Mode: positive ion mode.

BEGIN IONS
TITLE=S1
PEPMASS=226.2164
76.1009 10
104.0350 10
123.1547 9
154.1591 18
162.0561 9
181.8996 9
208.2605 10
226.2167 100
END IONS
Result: Composition C14H28NO+; not identified further. A better scan would help confirm this. Elutes at 25.1 min. Collision energy 21.

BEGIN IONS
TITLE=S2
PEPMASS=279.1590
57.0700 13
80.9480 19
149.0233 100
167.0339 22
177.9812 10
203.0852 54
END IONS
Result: Tentatively MEHP, CCCCC(CC)COC(=O)c1ccccc1C(=O)O (C16H22O4, [M+H]+). Class: Benzene and substituted derivatives. Estimated probability 0.63. Elutes at 25.1 min. Collision energy 21.
Peak formulas, by exact mass: 57.0700 C4H9+; 149.0233 C8H5O3+ loss of C8H18O; 167.0339 C8H7O4+ loss of C8H16
Ranked candidates for C16H22O4 [M+H]+: MEHP, CCCCC(CC)COC(=O)c1ccccc1C(=O)O, p=63%; Octyl hydrogen phthalate, CCCCCCCCOC(=O)c1ccccc1C(=O)O, p=4%; none of these, p=33%

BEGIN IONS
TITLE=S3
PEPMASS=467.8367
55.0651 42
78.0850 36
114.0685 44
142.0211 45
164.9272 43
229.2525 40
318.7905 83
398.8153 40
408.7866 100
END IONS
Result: Reads as inorganic or metal-containing ion. A better scan would help confirm this. Estimated probability 0.78. Elutes at 25.1 min. Collision energy 21.

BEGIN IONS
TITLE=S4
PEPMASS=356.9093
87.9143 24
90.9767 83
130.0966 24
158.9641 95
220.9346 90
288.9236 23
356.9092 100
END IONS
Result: Reads as inorganic or metal-containing ion. Estimated probability 0.80. Elutes at 25.1 min. Collision energy 21.

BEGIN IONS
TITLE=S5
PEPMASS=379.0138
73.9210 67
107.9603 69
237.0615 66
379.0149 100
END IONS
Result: Reads as inorganic or metal-containing ion. A better scan would help confirm this. Estimated probability 0.78. Elutes at 25.1 min. Collision energy 21.

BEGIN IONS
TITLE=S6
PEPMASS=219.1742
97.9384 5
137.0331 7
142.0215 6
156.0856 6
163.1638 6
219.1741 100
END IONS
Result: Ion formula probably C15H23O+. A better scan would help confirm this. Elutes at 25.2 min. Collision energy 21.

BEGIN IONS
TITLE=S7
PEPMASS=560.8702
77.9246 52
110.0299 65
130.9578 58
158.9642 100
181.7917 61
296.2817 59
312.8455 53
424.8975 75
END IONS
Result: Reads as inorganic or metal-containing ion. Estimated probability 0.65. Elutes at 25.1 min. Collision energy 21.

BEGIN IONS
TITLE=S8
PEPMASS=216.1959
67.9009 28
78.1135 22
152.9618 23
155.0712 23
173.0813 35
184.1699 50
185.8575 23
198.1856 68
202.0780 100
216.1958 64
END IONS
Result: Ion formula probably C12H26NO2+. Much of the strong signal is not assigned to this ion. Elutes at 25.2 min. Collision energy 21.

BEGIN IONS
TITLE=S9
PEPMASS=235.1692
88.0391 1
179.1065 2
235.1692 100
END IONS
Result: Tentatively 3,5-Ditert-butyl-4-hydroxybenzaldehyde, CC(C)(C)c1cc(C=O)cc(C(C)(C)C)c1O or a related isomer (C15H22O2, [M+H]+). A better scan would help confirm this. Estimated probability 0.52. Elutes at 25.1 min. Collision energy 21.
Peak formulas, by exact mass: 179.1065 C11H15O2+ loss of C4H8; 235.1692 C15H23O2+ precursor
Ranked candidates for C15H22O2 [M+H]+: 3,5-Ditert-butyl-4-hydroxybenzaldehyde, CC(C)(C)c1cc(C=O)cc(C(C)(C)C)c1O, p=42%; 3,5-Di-tert-butylsalicylaldehyde, CC(C)(C)c1cc(C=O)c(O)c(C(C)(C)C)c1, p=7%; 6-tert-butyl-2,2-dimethyl-3,4-dihydrochromen-7-ol, CC1(C)CCc2cc(C(C)(C)C)c(O)cc2O1, p=3%; none of these, p=48%

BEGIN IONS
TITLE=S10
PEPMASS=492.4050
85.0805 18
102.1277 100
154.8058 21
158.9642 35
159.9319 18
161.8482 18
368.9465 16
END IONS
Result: Ion formula probably C30H54NO4+. A better scan would help confirm this. Much of the strong signal is not assigned to this ion. Elutes at 25.0 min. Collision energy 21.

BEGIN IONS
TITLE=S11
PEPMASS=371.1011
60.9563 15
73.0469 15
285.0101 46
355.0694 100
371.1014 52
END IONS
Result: Reads as siloxane background ion. A better scan would help confirm this. Estimated probability 0.93. Elutes at 25.1 min. Collision energy 21.

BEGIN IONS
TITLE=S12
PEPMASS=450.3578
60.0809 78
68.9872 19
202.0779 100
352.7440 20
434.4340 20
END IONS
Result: Ion formula probably C27H48NO4+. A better scan would help confirm this. Elutes at 25.2 min. Collision energy 21.

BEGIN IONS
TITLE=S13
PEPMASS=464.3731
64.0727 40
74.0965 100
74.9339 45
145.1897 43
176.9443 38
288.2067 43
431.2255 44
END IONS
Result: Composition C28H50NO4+; not identified further. A better scan would help confirm this. Much of the strong signal is not assigned to this ion. Elutes at 25.2 min. Collision energy 21.

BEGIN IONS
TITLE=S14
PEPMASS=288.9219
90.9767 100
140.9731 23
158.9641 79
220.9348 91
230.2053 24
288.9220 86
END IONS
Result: Reads as inorganic or metal-containing ion. A better scan would help confirm this. Estimated probability 0.78. Elutes at 25.1 min. Collision energy 21.

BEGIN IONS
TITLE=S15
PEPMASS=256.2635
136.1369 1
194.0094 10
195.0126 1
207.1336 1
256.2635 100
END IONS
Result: Ion formula probably C16H34NO+. Elutes at 25.1 min. Collision energy 21.

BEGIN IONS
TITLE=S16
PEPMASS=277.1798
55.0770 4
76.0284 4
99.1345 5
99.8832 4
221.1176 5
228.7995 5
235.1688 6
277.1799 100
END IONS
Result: Ion formula probably C17H25O3+. Elutes at 25.1 min. Collision energy 21.

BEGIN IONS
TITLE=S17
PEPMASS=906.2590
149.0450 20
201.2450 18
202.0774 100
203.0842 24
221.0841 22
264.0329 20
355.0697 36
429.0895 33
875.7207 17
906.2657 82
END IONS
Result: Reads as siloxane background ion. A better scan would help confirm this. Estimated probability 0.93. Elutes at 25.2 min. Collision energy 21.

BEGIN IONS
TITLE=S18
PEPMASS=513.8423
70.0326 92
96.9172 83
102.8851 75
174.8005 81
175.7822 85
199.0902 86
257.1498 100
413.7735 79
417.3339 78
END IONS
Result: Reads as inorganic or metal-containing ion. A better scan would help confirm this. Estimated probability 0.78. Elutes at 25.1 min. Collision energy 21.

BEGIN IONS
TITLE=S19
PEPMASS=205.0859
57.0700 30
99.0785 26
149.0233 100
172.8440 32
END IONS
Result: Composition C12H13O3+; not identified further. Estimated probability 0.92. Elutes at 25.1 min. Collision energy 21.
Peak formulas, by exact mass: 57.0700 C4H9+ loss of C8H4O3; 149.0233 C8H5O3+ loss of C4H8
Ranked candidates for C12H14O4 [M+H-H2O]+: Monobutyl phthalate, CCCCOC(=O)c1ccccc1C(=O)O, p=30%; Diethyl phthalate, CCOC(=O)c1ccccc1C(=O)OCC, p=8%; none of these, p=62%

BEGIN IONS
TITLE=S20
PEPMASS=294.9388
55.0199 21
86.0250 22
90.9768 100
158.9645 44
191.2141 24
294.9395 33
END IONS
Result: Reads as salt cluster ion (C4O4F6Na3+). A better scan would help confirm this. Estimated probability 0.93. The spectrum may be mixed. Elutes at 25.1 min. Collision energy 21.

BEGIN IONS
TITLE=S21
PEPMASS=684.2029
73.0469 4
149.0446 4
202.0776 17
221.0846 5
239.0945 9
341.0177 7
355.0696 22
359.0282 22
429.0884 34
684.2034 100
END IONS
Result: Reads as siloxane background ion. Estimated probability 0.95. Elutes at 25.2 min. Collision energy 21.

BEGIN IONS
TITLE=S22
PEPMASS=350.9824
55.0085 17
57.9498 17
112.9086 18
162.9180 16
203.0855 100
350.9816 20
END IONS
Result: Reads as inorganic or metal-containing ion. A better scan would help confirm this. Estimated probability 0.78. Elutes at 25.0 min. Collision energy 21.

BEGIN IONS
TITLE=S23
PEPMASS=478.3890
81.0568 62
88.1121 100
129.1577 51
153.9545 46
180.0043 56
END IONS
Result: Ion formula probably C29H52NO4+. Class: Steroids and steroid derivatives. Estimated probability 0.62. Elutes at 25.1 min. Collision energy 21.
Peak formulas, by exact mass: 88.1121 C5H14N+

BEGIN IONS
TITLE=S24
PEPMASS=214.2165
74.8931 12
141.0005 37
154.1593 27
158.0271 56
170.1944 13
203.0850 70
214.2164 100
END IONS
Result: Ion formula probably C13H28NO+. The call may need more than this one scan. The spectrum may be mixed. Elutes at 25.1 min. Collision energy 21.

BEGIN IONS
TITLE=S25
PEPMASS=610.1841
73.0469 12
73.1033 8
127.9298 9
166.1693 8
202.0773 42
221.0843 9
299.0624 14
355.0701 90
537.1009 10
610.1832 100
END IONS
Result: Reads as siloxane background ion. A better scan would help confirm this. Estimated probability 0.93. Elutes at 25.2 min. Collision energy 21.

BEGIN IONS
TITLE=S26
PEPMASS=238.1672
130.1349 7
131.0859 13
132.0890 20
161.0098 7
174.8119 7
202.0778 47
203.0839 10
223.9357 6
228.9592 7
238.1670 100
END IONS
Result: Composition C18H21+; not identified further. What was isolated is the M+1 isotope of that ion. Elutes at 25.2 min. Collision energy 21.

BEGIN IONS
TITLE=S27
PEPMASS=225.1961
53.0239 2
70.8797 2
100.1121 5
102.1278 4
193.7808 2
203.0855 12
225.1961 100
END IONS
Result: Ion formula probably C13H25N2O+. Elutes at 25.1 min. Collision energy 21.

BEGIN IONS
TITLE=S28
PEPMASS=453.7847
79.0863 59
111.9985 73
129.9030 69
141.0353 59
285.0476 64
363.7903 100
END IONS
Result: Reads as inorganic or metal-containing ion. A better scan would help confirm this. Estimated probability 0.78. Elutes at 25.1 min. Collision energy 21.

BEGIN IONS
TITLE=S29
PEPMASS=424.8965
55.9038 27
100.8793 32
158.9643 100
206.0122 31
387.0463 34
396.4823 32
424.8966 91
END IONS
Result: Reads as inorganic or metal-containing ion. A better scan would help confirm this. Estimated probability 0.78. Elutes at 25.1 min. Collision energy 21.

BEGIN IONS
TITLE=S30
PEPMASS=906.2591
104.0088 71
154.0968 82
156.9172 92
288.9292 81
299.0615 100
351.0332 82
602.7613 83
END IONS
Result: Reads as siloxane background ion. A better scan would help confirm this. Estimated probability 0.93. Elutes at 25.0 min. Collision energy 21.

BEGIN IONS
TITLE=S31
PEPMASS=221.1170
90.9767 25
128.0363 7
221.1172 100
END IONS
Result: Ion formula probably C13H17O3+. Possibly formed in the source. Elutes at 25.1 min. Collision energy 21.

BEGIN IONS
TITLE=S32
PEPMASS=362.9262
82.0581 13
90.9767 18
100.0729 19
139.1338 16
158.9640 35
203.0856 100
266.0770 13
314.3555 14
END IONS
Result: Reads as salt cluster ion (C5H5O10Na6+). Estimated probability 0.86. Elutes at 25.2 min. Collision energy 21.

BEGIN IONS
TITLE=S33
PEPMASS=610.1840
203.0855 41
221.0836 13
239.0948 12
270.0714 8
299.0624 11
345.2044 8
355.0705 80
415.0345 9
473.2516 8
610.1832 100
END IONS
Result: Reads as siloxane background ion. A better scan would help confirm this. Estimated probability 0.93. Elutes at 25.0 min. Collision energy 21.

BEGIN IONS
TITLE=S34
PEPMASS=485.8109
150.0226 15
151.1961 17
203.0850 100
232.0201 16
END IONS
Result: Reads as inorganic or metal-containing ion. A better scan would help confirm this. Estimated probability 0.78. Elutes at 25.1 min. Collision energy 21.

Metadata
Organism or sample type: Homo sapiens; human cytomegalovirus
Mass spectrometer: Thermo Orbitrap Exploris 240
Study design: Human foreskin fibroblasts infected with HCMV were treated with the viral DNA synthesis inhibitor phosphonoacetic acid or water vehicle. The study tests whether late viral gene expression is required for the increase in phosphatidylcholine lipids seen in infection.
Run details: strain: primary human foreskin fibroblasts (HFF); treatment: HCMV infection with vehicle (water); method: positive mode, reversed phase C18; time: 72 hours post infection; material: cultured primary fibroblast cells
Data set: Measuring PC lipids in HCMV infected fibroblasts treated with phosphonoacetic acid (PAA).
